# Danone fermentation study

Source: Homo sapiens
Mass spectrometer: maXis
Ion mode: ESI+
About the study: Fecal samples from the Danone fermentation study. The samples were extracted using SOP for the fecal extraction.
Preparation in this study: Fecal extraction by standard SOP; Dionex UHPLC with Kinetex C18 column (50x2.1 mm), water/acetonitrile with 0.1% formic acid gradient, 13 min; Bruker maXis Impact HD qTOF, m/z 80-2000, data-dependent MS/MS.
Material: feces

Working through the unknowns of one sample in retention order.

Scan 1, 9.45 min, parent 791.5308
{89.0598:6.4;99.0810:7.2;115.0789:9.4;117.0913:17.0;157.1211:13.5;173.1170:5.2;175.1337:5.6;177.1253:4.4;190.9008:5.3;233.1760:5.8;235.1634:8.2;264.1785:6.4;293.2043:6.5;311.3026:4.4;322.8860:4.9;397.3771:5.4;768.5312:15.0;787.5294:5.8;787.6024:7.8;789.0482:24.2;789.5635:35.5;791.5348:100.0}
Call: Low-mass fragments fit 117.0913 C6H13O2+, 99.0810 C6H11O+, 89.0598 C4H9O2+. Commonly read as 89.0598 (polyethylene glycol unit), though other structures fit. No formula scored well. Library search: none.

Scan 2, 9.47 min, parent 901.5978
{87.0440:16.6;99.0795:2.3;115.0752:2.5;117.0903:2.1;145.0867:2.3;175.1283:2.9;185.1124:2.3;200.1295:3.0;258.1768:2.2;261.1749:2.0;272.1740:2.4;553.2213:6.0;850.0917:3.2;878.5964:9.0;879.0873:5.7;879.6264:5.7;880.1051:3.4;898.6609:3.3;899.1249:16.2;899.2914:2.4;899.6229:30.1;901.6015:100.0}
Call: Low-mass fragments fit 145.0867 C7H13O3+, 87.0440 C4H7O2+. No formula scored well. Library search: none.

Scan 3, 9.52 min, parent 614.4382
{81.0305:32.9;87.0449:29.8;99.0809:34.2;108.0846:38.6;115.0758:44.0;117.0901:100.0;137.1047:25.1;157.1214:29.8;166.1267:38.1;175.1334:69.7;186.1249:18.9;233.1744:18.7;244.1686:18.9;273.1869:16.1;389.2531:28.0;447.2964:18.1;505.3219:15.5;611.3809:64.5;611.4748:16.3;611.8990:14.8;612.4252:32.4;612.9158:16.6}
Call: Low-mass fragments fit 115.0758 C6H11O2+, 99.0809 C6H11O+, 87.0449 C4H7O2+. No formula scored well. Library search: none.

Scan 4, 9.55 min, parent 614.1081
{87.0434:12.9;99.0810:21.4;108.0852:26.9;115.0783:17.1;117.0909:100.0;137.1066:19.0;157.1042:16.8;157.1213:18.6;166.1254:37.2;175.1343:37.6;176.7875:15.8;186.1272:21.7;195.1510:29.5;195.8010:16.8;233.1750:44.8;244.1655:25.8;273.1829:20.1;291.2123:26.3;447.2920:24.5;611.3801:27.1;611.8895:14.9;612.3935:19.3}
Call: Low-mass fragments fit 137.1066 C8H13N2+, 99.0810 C6H11O+, 87.0434 C4H7O2+. No formula scored well. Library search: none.

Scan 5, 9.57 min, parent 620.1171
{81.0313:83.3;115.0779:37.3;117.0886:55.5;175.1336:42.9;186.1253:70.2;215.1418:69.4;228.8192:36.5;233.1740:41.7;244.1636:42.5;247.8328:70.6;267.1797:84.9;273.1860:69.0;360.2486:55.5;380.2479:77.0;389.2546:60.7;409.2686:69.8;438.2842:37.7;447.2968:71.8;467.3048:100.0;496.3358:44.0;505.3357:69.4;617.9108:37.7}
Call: No formula scored well. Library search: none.

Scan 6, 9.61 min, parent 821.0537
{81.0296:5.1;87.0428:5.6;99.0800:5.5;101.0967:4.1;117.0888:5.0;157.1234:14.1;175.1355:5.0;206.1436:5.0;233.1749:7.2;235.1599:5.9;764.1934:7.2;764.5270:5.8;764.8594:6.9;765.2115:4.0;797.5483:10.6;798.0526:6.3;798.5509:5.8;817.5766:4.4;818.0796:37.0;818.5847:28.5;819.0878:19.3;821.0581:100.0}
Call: Low-mass fragments fit 157.1234 C9H17O2+, 101.0967 C6H13O+. No formula scored well. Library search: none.

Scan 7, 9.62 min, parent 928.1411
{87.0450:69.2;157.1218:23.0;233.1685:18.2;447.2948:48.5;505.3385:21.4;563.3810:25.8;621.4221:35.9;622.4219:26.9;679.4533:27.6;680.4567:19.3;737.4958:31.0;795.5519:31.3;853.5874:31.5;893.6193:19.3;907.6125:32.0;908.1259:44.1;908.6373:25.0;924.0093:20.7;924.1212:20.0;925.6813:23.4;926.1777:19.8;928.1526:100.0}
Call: Low-mass fragments fit 87.0450 C4H7O2+. No formula scored well. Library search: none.

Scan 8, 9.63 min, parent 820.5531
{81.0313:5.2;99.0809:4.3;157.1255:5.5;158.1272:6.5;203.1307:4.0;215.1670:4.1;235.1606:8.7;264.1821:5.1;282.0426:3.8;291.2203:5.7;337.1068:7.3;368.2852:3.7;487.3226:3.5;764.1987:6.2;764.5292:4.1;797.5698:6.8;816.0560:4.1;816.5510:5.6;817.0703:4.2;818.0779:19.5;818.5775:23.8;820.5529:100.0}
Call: Low-mass fragments fit 99.0809 C6H11O+. No formula scored well. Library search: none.
